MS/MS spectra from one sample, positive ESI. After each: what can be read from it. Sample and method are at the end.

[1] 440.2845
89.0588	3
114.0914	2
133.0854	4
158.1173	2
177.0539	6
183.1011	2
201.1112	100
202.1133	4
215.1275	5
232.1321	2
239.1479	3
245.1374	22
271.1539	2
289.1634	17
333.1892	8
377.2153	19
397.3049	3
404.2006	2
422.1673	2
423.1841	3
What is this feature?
Likely formula C20H38O9 ([M+NH4]+, ion C20H42NO9+). Elutes at 303 s.
Annotated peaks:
  377.2153 C18H33O8+ (loss of C2H9NO)
  215.1275 C11H19O4+
  201.1112 C10H17O4+
  177.0539 C10H9O3+
  133.0854 C6H13O3+
Possible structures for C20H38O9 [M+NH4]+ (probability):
  CCOCCOCCOCCOCCOCCOC(=O)CCCCCCC(=O)O (in silico) 0.12
  CCOCCOCCOC(=O)CCCCCCC(=O)OCCOCCOCCO (in silico) 0.05
  not listed 0.83

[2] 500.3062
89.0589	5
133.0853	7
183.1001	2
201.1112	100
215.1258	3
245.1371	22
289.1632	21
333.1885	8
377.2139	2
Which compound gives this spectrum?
Likely formula C22H42O11 ([M+NH4]+, ion C22H46NO11+). Elutes at 320 s.
Annotated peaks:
  245.1371 C12H21O5+
  201.1112 C10H17O4+
  133.0853 C6H13O3+
  89.0589 C4H9O2+

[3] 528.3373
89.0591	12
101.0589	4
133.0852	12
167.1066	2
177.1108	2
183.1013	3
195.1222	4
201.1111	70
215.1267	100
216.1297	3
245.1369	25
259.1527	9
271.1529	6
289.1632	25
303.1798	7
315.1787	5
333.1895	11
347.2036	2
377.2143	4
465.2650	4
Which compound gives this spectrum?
Likely formula C24H46O11 ([M+NH4]+, ion C24H50NO11+). Elutes at 320 s.
Annotated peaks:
  289.1632 C14H25O6+
  271.1529 C14H23O5+
  259.1527 C13H23O5+
  245.1369 C12H21O5+
  215.1267 C11H19O4+
  201.1111 C10H17O4+
  133.0852 C6H13O3+
  89.0591 C4H9O2+

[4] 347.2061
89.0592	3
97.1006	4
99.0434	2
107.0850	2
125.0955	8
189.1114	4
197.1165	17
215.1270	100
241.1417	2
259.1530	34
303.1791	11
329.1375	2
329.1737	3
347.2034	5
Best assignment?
Likely formula C17H30O7 ([M+H]+, ion C17H31O7+). Elutes at 329 s.
Annotated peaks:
  347.2034 C17H31O7+ precursor
  303.1791 C15H27O6+ (loss of C2H4O)
  259.1530 C13H23O5+ (loss of C4H8O2)
  215.1270 C11H19O4+ (loss of C6H12O3)
  197.1165 C11H17O3+ (loss of C6H14O4)
  189.1114 C9H17O4+ (loss of C8H14O3)
  125.0955 C8H13O+
  97.1006 C7H13+
Possible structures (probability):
  1,4,7,10,13-pentaoxacyclodocosane-14,22-dione, O=C1CCCCCCCC(=O)OCCOCCOCCOCCO1 as [M+H]+ 0.48
  bis[2-(2-hydroxyethoxy)ethyl] nonanedioate, O=C(CCCCCCCC(=O)OCCOCCO)OCCOCCO as [M+H-H2O]+ 0.10
  not listed 0.42

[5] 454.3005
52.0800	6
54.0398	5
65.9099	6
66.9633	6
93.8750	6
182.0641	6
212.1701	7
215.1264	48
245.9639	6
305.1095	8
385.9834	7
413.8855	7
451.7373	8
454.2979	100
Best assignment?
Tentative composition C21H44NO9+. This scan alone may not settle the call. Elutes at 335 s.

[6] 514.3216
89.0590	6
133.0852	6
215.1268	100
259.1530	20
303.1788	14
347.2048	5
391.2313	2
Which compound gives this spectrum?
Likely formula C23H44O11 ([M+NH4]+, ion C23H48NO11+). Elutes at 349 s.
Annotated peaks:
  259.1530 C13H23O5+
  215.1268 C11H19O4+
  133.0852 C6H13O3+
  89.0590 C4H9O2+
Possible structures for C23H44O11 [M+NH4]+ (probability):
  O=C(O)CCCCCCCC(=O)OCCOCCOCCOCCOCCOCCOCCO (in silico) 0.15
  O=C(CCCCCCCC(=O)OCCOCCOCCOCCO)OCCOCCOCCO (in silico) 0.07
  not listed 0.78

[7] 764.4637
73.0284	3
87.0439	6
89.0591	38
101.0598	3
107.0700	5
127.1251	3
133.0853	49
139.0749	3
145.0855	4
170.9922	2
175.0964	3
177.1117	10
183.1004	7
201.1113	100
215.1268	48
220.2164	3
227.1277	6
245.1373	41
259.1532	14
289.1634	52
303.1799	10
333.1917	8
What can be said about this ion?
Likely formula C34H66O17 ([M+NH4]+, ion C34H70NO17+). Elutes at 354 s.
Annotated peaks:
  289.1634 C14H25O6+
  259.1532 C13H23O5+
  245.1373 C12H21O5+
  215.1268 C11H19O4+
  201.1113 C10H17O4+
  183.1004 C10H15O3+
  177.1117 C8H17O4+
  145.0855 C7H13O3+
  133.0853 C6H13O3+
  107.0700 C4H11O3+
  89.0591 C4H9O2+
  87.0439 C4H7O2+

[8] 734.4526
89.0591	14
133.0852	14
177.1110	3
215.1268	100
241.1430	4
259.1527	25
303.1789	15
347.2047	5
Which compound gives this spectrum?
Likely formula C33H64O16 ([M+NH4]+, ion C33H68NO16+). Elutes at 375 s.
Annotated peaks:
  347.2047 C17H31O7+
  303.1789 C15H27O6+
  259.1527 C13H23O5+
  215.1268 C11H19O4+
  133.0852 C6H13O3+
  89.0591 C4H9O2+

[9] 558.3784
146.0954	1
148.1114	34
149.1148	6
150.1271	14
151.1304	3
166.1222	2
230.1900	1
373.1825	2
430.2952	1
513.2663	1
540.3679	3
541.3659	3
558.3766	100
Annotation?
Tentative composition C33H52NO6+. This ion alone may not settle the call. Elutes at 385 s.
Annotated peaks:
  558.3766 C33H52NO6+ precursor
  166.1222 C10H16NO+
  150.1271 C10H16N+
  148.1114 C10H14N+

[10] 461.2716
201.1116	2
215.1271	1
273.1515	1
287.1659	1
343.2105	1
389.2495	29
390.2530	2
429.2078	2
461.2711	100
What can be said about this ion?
Likely formula C21H42O9 ([M+Na]+, ion C21H42NaO9+). This scan alone may not settle the call. Elutes at 394 s.
Annotated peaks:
  461.2711 C21H42NaO9+ precursor
  389.2495 C18H38NaO7+ (loss of C3H4O2)
  343.2105 C18H31O6+ (loss of C3H11NaO3)
  201.1116 C10H17O4+
Possible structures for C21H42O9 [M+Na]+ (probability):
  CCCCCCOCCOCCOCCOCCOCCOCCOCCC(=O)O 0.42
  CC(O)COC(C)COC(C)COC(C)COC(C)COC(C)COCCC(=O)O 0.06
  not listed 0.52

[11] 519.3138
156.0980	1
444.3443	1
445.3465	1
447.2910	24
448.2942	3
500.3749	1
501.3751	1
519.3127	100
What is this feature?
Tentatively CCCCCCCOCCOCCOCCOCCOCCOCCOCCOCCC(=O)O (C24H48O10, [M+Na]+). Elutes at 434 s.
Annotated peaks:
  519.3127 C24H48NaO10+ precursor
  447.2910 C21H44NaO8+ (loss of C3H4O2)
Possible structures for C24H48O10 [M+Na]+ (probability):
  CCCCCCCOCCOCCOCCOCCOCCOCCOCCOCCC(=O)O 0.67
  CC(O)COC(C)COC(C)COC(C)COC(C)COC(C)COC(C)COCCC(=O)O 0.05
  not listed 0.28

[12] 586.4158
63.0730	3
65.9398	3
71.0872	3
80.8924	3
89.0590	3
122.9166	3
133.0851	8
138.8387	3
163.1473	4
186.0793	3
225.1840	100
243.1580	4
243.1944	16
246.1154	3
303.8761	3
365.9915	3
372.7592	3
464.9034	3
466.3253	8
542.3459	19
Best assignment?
Likely formula C28H56O11 ([M+NH4]+, ion C28H60NO11+). Likely class: Fatty Acyls. This scan alone may not settle the call. Elutes at 460 s.
Annotated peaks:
  243.1944 C14H27O3+
  243.1580 C13H23O4+
  225.1840 C14H25O2+
  133.0851 C6H13O3+

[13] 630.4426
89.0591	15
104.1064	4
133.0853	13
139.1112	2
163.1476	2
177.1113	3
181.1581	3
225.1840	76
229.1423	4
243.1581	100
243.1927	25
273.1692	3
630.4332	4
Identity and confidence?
Low-mass fragments fit 133.0853 C6H13O3+, 89.0591 C4H9O2+. Often a marker: 89.0591 (polyethylene glycol unit); isomers are possible. Formula: undetermined. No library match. Elutes at 463 s.

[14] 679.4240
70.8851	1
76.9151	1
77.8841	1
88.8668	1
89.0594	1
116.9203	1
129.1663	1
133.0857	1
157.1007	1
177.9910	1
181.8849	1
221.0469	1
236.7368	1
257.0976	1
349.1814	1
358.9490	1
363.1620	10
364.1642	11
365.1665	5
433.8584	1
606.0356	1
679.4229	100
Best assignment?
Ion formula C32H64NaO13+; adduct and structure open. This ion alone may not settle the call. Elutes at 469 s.

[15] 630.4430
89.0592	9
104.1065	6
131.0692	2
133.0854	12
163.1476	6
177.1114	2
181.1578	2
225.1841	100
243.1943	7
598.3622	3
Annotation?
[M+NH4]+ of C30H60O12; a weak lead is CCCCCCCCCC(=O)OCCOCCOCCOCCOCCOCCOCCOCCOCCOCCO or something close to it. Elutes at 477 s.
Annotated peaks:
  243.1943 C14H27O3+
  225.1841 C14H25O2+
  163.1476 C12H19+
  133.0854 C6H13O3+
  89.0592 C4H9O2+

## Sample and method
Source given for the study: environmental samples
Instrument: LTQ Orbitrap Elite
Study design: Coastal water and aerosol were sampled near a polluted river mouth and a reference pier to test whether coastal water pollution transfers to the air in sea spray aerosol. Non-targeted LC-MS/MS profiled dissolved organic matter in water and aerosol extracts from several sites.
Sample: setting: surf zone; material: seawater or river water; extract: PPL solid-phase extraction; latitude and longitude as deposited: 32.63 N, 117.14 W; method: LC-MS/MS positive mode, LTQ Orbitrap Elite
Title: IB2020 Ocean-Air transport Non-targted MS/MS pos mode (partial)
